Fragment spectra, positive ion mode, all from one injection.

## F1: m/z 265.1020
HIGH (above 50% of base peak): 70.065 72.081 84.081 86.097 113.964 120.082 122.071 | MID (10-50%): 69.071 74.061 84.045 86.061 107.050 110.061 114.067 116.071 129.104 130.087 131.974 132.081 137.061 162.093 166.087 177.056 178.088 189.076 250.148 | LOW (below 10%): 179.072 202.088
Low-mass fragments fit 132.081 C9H10N+, 130.087 C6H12NO2+, 116.071 C5H10NO2+, 110.061 C6H8NO+, 107.050 C7H7O+, 86.097 C5H12N+, 86.061 C4H8NO+, 84.081 C5H10N+, 84.045 C4H6NO+, 74.061 C3H8NO+, 72.081 C4H10N+, 70.065 C4H8N+, 69.071 C5H9+. Eluted at 77 s.

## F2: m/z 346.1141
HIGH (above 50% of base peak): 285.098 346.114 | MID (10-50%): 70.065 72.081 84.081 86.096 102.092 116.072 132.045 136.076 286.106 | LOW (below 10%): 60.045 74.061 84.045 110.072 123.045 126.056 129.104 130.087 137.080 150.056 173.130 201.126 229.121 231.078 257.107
Low-mass fragments fit 130.087 C6H12NO2+, 129.104 C6H13N2O+, 116.072 C5H10NO2+, 102.092 C5H12NO+, 86.096 C5H12N+, 84.081 C5H10N+, 72.081 C4H10N+, 70.065 C4H8N+. Formula candidates: C15H16N5O5+ (score 0.23, explains 96%). Eluted at 75 s.

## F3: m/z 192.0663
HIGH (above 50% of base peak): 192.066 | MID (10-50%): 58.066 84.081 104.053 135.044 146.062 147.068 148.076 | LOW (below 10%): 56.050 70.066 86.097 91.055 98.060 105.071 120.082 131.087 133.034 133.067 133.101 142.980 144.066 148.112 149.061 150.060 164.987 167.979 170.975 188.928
Best ion formula, uncertain: C10H10NO3+. May be an in-source fragment. Eluted at 69 s.

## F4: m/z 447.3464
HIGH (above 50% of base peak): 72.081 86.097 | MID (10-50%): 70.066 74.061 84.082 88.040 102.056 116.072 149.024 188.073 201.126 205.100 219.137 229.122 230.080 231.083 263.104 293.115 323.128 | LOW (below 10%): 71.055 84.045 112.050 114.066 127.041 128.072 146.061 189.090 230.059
Low-mass fragments fit 116.072 C5H10NO2+, 112.050 C4H6N3O+, 102.056 C4H8NO2+, 88.040 C3H6NO2+, 86.097 C5H12N+, 84.082 C5H10N+, 84.045 C4H6NO+, 74.061 C3H8NO+, 72.081 C4H10N+, 70.066 C4H8N+. Eluted at 71 s.

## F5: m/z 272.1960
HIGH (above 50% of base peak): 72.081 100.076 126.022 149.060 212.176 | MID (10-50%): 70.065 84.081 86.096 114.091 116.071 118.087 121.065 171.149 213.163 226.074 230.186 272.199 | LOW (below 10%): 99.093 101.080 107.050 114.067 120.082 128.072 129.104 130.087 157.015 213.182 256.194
Best ion formula, uncertain: C13H26N3O3+. Estimated probability 0.70. Eluted at 76 s.
Assigned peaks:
70.065 C4H8N+
72.081 C4H10N+
84.081 C5H10N+
86.096 C5H12N+
99.093 C5H11N2+
100.076 C5H10NO+
107.050 C7H7O+
114.067 C4H8N3O+
114.091 C6H12NO+
116.071 C5H10NO2+
118.087 C5H12NO2+
121.065 C8H9O+
130.087 C6H12NO2+
149.060 C9H9O2+
171.149 C9H19N2O+
212.176 C11H22N3O+ loss of C2H4O2
230.186 C11H24N3O2+ loss of C2H2O
272.199 C13H26N3O3+ (precursor)

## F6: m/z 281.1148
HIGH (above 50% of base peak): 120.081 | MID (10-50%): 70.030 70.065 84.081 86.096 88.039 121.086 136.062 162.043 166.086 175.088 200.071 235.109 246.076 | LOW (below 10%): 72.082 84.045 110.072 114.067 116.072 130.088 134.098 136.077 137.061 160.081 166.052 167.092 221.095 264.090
Likely Asp-Phe, NC(CC(=O)O)C(=O)NC(Cc1ccccc1)C(=O)O or a close isomer (C13H16N2O5, [M+H]+). Likely class: Carboxylic acids and derivatives. Estimated probability 0.80. Eluted at 71 s.
Assigned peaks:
70.030 C3H4NO+
70.065 C4H8N+
72.082 C4H10N+
84.045 C4H6NO+
84.081 C5H10N+
86.096 C5H12N+
88.039 C3H6NO2+
116.072 C5H10NO2+
120.081 C8H10N+
130.088 C6H12NO2+
166.086 C9H12NO2+
175.088 C10H11N2O+
200.071 C12H10NO2+ loss of CH7NO3
235.109 C12H15N2O3+ loss of CH2O2
246.076 C13H12NO4+ loss of H2O + NH3
Structure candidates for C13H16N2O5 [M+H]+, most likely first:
Asp-Phe, NC(CC(=O)O)C(=O)NC(Cc1ccccc1)C(=O)O, p=80%
not listed, p=20%

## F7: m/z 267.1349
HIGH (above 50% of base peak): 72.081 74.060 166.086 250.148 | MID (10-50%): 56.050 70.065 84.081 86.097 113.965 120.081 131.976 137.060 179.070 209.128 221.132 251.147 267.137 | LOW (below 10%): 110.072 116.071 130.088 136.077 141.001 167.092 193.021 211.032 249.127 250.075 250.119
Likely H-Thr-Phe-OH, CC(O)C(N)C(=O)NC(Cc1ccccc1)C(=O)O or a close isomer (C13H18N2O4, [M+H]+). Likely class: Carboxylic acids and derivatives. Estimated probability 0.78. Eluted at 71 s.
Assigned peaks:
56.050 C3H6N+
70.065 C4H8N+
72.081 C4H10N+
74.060 C3H8NO+
84.081 C5H10N+
86.097 C5H12N+
116.071 C5H10NO2+
120.081 C8H10N+
136.077 C8H10NO+
137.060 C8H9O2+
166.086 C9H12NO2+
179.070 C10H11O3+ loss of C3H8N2O
209.128 C11H17N2O2+ loss of C2H2O2
267.137 C13H19N2O4+ (precursor)
Structure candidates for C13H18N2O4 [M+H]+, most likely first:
H-Thr-Phe-OH, CC(O)C(N)C(=O)NC(Cc1ccccc1)C(=O)O, p=78%
not listed, p=22%

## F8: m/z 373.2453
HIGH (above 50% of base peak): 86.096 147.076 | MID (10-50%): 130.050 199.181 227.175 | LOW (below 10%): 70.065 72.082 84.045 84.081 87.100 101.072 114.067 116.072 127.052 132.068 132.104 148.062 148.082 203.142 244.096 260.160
[M+H]+ of C17H32N4O5; a weak lead is Ile-Ile-Gln, CCC(C)C(N)C(=O)NC(C(=O)NC(CCC(N)=O)C(=O)O)C(C)CC or something close to it. Estimated probability 0.52. Eluted at 76 s.
Assigned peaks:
70.065 C4H8N+
72.082 C4H10N+
84.045 C4H6NO+
84.081 C5H10N+
86.096 C5H12N+
101.072 C4H9N2O+
114.067 C4H8N3O+
130.050 C5H8NO3+
147.076 C5H11N2O3+
199.181 C11H23N2O+
203.142 C14H19O+
227.175 C12H23N2O2+
260.160 C11H22N3O4+
Structure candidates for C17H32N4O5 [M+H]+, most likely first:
Ile-Ile-Gln, CCC(C)C(N)C(=O)NC(C(=O)NC(CCC(N)=O)C(=O)O)C(C)CC, p=12%
Ile-Leu-Gln, CCC(C)C(N)C(=O)NC(CC(C)C)C(=O)NC(CCC(N)=O)C(=O)O, p=4%
Leu-Leu-Gln, CC(C)CC(N)C(=O)NC(CC(C)C)C(=O)NC(CCC(N)=O)C(=O)O, p=3%
not listed, p=81%

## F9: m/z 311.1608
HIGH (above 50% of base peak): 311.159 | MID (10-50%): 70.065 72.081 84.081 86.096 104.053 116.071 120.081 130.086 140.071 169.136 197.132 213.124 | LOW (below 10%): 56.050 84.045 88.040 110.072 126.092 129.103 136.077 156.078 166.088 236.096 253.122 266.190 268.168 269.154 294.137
Best ion formula, uncertain: C15H23N2O5+. Estimated probability 0.76. Eluted at 68 s.
Assigned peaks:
56.050 C3H6N+
70.065 C4H8N+
72.081 C4H10N+
84.045 C4H6NO+
84.081 C5H10N+
86.096 C5H12N+
88.040 C3H6NO2+
116.071 C5H10NO2+
120.081 C8H10N+
126.092 C7H12NO+
129.103 C6H13N2O+
130.086 C6H12NO2+
140.071 C7H10NO2+
213.124 C10H17N2O3+ loss of C5H6O2
311.159 C15H23N2O5+ (precursor)

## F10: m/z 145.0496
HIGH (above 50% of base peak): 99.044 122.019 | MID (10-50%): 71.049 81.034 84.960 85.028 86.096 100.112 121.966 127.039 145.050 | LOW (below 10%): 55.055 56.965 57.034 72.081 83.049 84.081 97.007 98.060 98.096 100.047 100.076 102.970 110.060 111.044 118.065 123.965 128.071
Mass differences fit H2O to 127.039, CH2O2 to 99.044, CH2O2 + H2O to 81.034, C2H2O3 to 71.049. Low-mass fragments fit 85.028 C4H5O2+, 57.034 C3H5O+. Eluted at 73 s.

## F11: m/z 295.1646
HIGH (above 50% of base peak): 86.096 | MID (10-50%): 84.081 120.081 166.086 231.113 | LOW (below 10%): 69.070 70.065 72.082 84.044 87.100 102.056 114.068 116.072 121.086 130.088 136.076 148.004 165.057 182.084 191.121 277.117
[M+H]+ of C15H22N2O4; a weak lead is H-Leu-Tyr-OH, CC(C)CC(N)C(=O)NC(Cc1ccc(O)cc1)C(=O)O or something close to it. Estimated probability 0.54. Eluted at 75 s.
Assigned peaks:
69.070 C5H9+
70.065 C4H8N+
84.044 C4H6NO+
84.081 C5H10N+
86.096 C5H12N+
120.081 C8H10N+
136.076 C8H10NO+
166.086 C9H12NO2+
231.113 C13H15N2O2+ loss of C2H8O2
Structure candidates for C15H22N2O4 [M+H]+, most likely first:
H-Leu-Tyr-OH, CC(C)CC(N)C(=O)NC(Cc1ccc(O)cc1)C(=O)O, p=54%
Ile-Tyr, CCC(C)C(N)C(=O)NC(Cc1ccc(O)cc1)C(=O)O, p=11%
not listed, p=35%

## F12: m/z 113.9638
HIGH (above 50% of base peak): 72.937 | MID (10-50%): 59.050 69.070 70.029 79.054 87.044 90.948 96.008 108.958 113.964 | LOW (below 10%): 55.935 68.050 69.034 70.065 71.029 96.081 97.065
Probably not a sample metabolite as such: iron adduct ion, FeC2H4NO+. Estimated probability 0.97. Eluted at 72 s.

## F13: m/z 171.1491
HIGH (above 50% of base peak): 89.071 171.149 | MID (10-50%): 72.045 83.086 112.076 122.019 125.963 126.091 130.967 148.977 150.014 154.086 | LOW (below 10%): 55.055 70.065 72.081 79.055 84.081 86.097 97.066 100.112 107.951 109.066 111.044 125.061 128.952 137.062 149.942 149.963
[M+H]+ of C9H18N2O; best candidate, uncertain: 3-Cyclohexyl-1,1-dimethylurea, CN(C)C(=O)NC1CCCCC1. Estimated probability 0.57. Eluted at 67 s.
Assigned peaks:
55.055 C4H7+
70.065 C4H8N+
72.045 C3H6NO+ loss of C6H13N
72.081 C4H10N+ loss of C5H9NO
79.055 C6H7+ loss of C3H12N2O
83.086 C6H11+ loss of C3H8N2O
84.081 C5H10N+ loss of C4H9NO
86.097 C5H12N+ loss of C4H7NO
89.071 C3H9N2O+ loss of C6H10
97.066 C6H9O+ loss of C3H10N2
100.112 C6H14N+ loss of C3H5NO
112.076 C6H10NO+ loss of C3H9N
126.091 C7H12NO+ loss of C2H7N
171.149 C9H19N2O+ (precursor)
Structure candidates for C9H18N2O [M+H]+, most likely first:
3-Cyclohexyl-1,1-dimethylurea, CN(C)C(=O)NC1CCCCC1, p=57%
not listed, p=43%

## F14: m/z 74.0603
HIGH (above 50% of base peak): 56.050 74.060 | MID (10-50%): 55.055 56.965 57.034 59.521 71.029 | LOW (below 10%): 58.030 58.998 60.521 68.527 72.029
C3H8NO+; most likely C3H7NO as [M+H]+. No structure assigned. Estimated probability 0.98. Eluted at 66 s.
Assigned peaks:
56.050 C3H6N+ loss of H2O
57.034 C3H5O+ loss of NH3
58.030 C2H4NO+ loss of CH4
74.060 C3H8NO+ (precursor)
Structure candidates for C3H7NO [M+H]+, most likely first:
Aminoacetone, CC(=O)CN, p=26%
Propanamide, CCC(N)=O, p=4%
3-Aminopropanal, NCCC=O, p=3%
not listed, p=67%

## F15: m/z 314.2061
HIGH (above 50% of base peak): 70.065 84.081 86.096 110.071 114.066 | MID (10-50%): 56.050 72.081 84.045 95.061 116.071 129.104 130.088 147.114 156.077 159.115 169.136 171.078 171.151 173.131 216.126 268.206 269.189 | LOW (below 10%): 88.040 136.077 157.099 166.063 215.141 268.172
Low-mass fragments fit 116.071 C5H10NO2+, 95.061 C5H7N2+, 88.040 C3H6NO2+, 86.096 C5H12N+, 84.081 C5H10N+, 84.045 C4H6NO+, 72.081 C4H10N+, 70.065 C4H8N+, 56.050 C3H6N+. Eluted at 66 s.

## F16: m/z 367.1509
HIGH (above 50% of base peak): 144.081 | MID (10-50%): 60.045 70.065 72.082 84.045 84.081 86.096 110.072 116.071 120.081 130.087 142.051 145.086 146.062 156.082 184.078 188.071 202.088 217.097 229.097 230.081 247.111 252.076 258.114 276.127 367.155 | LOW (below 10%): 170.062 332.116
[M+H]+ of C17H22N2O7; a weak lead is 1-beta-D-Glucopyranosyl-L-tryptophan, NC(Cc1cn(C2OC(CO)C(O)C(O)C2O)c2ccccc12)C(=O)O or something close to it. Estimated probability 0.70. Eluted at 65 s.
Assigned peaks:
60.045 C2H6NO+
70.065 C4H8N+
72.082 C4H10N+
84.045 C4H6NO+
84.081 C5H10N+
86.096 C5H12N+
116.071 C5H10NO2+
120.081 C8H10N+
130.087 C6H12NO2+
142.051 C6H8NO3+
144.081 C10H10N+
188.071 C11H10NO2+
217.097 C12H13N2O2+
229.097 C13H13N2O2+
230.081 C13H12NO3+
258.114 C15H16NO3+
Structure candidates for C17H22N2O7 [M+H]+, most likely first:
1-beta-D-Glucopyranosyl-L-tryptophan, NC(Cc1cn(C2OC(CO)C(O)C(O)C2O)c2ccccc12)C(=O)O, p=21%
Tryptophan 2-C-mannoside, NC(Cc1c(C2OC(CO)C(O)C(O)C2O)[nH]c2ccccc12)C(=O)O, p=7%
not listed, p=72%

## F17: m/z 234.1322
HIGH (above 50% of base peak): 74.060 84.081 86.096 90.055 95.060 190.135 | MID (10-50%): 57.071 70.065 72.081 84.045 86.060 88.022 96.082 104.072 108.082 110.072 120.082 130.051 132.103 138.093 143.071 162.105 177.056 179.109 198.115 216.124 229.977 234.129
Best ion formula, uncertain: C10H20NO5+. Likely class: Carboxylic acids and derivatives. Estimated probability 0.69. Eluted at 77 s.
Assigned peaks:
57.071 C4H9+
70.065 C4H8N+
72.081 C4H10N+
74.060 C3H8NO+
84.045 C4H6NO+
84.081 C5H10N+
86.060 C4H8NO+
86.096 C5H12N+
90.055 C3H8NO2+
96.082 C6H10N+
104.072 C4H10NO2+
108.082 C7H10N+
130.051 C5H8NO3+
132.103 C6H14NO2+
143.071 C7H11O3+ loss of C3H9NO2
216.124 C10H18NO4+ loss of H2O

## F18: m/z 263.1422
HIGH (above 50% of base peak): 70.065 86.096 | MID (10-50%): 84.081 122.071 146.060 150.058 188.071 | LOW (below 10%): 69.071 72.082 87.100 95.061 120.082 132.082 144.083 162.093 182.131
[M+H]+ of C11H22N2O3S; a weak lead is Leu-met, CSCCC(NC(=O)C(N)CC(C)C)C(=O)O or something close to it. Likely class: Carboxylic acids and derivatives. Estimated probability 0.69. Eluted at 70 s.
Assigned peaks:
69.071 C5H9+
70.065 C4H8N+
72.082 C4H10N+
84.081 C5H10N+
86.096 C5H12N+
95.061 C5H7N2+
120.082 C8H10N+
150.058 C5H12NO2S+

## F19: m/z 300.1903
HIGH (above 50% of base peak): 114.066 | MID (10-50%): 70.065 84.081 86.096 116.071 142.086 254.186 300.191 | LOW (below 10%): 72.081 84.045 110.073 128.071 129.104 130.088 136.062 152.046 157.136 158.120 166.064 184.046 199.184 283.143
C14H26N3O4+; most likely C14H25N3O4 as [M+H]+. No structure assigned. This scan alone may not settle the call. Estimated probability 0.74. Eluted at 68 s.
Assigned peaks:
70.065 C4H8N+
72.081 C4H10N+
84.081 C5H10N+
86.096 C5H12N+
114.066 C4H8N3O+
128.071 C6H10NO2+
142.086 C7H12NO2+
152.046 C6H6N3O2+
254.186 C13H24N3O2+ loss of CH2O2
300.191 C14H26N3O4+ (precursor)
Structure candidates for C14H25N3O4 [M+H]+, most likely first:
Ile-Pro-Ala, CCC(C)C(N)C(=O)N1CCCC1C(=O)NC(C)C(=O)O, p=13%
Leu-Pro-Ala, CC(C)CC(N)C(=O)N1CCCC1C(=O)NC(C)C(=O)O, p=3%
not listed, p=84%

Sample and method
Source: Mus musculus
MS platform: Q-Exactive
Preparation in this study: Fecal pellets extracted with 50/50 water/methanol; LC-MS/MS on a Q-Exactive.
Time: collection 1
Latitude and longitude as deposited: 32.84 N, 117.26 W
Medium: high-fat diet
Material: feces
Extract: 50/50 water/methanol
Treatment: room air control
Cage: 12
Setting: On counter
Genotype: LDLR knockout
Dose: 4 weeks
Dataset: Mouse Fecal Metabolites
